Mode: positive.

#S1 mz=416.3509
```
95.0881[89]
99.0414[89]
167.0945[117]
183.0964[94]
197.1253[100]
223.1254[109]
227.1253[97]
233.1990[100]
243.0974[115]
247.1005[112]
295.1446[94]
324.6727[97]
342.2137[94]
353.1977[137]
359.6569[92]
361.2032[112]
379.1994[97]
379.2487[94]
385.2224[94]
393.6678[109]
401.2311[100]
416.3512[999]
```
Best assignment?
Best ion formula, uncertain: C27H46NO2+. Retention 3.6 min.

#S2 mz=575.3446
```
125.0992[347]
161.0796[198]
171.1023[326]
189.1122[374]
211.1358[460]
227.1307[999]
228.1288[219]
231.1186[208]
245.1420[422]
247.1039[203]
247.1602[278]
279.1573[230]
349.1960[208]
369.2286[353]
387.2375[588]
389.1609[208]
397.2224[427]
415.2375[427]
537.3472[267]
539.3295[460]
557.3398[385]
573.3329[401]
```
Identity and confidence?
Losses from the precursor: H2O to 557.3398. Ion formula C29H51O11+; adduct and structure open. A better scan would help confirm this. Much of the strong signal is not assigned to this ion. Retention 5.2 min.

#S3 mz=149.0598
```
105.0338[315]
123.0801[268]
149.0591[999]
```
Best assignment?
Ion formula C9H9O2+; adduct and structure open. A better scan would help confirm this. Retention 5.4 min.
Ranked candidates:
  Cinnamic acid, O=C(O)C=Cc1ccccc1 as [M+H]+ (0.21)
  Vinyl benzoate, C=COC(=O)c1ccccc1 as [M+H]+ (0.07)
  2-Hydroxyethyl benzoate, O=C(OCCO)c1ccccc1 as [M+H-H2O]+ (0.05)
  2-phenyl-1,3-dioxolan-2-ol, OC1(c2ccccc2)OCCO1 as [M+H-H2O]+ (0.03)
  not listed (0.64)

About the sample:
Species: Homo sapiens
MS platform: maXis
Method: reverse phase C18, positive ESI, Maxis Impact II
Material: skin swab, upper back
Time: Week 9
Clinical group: healthy
Dataset: Lululemon clothes study
MassIVE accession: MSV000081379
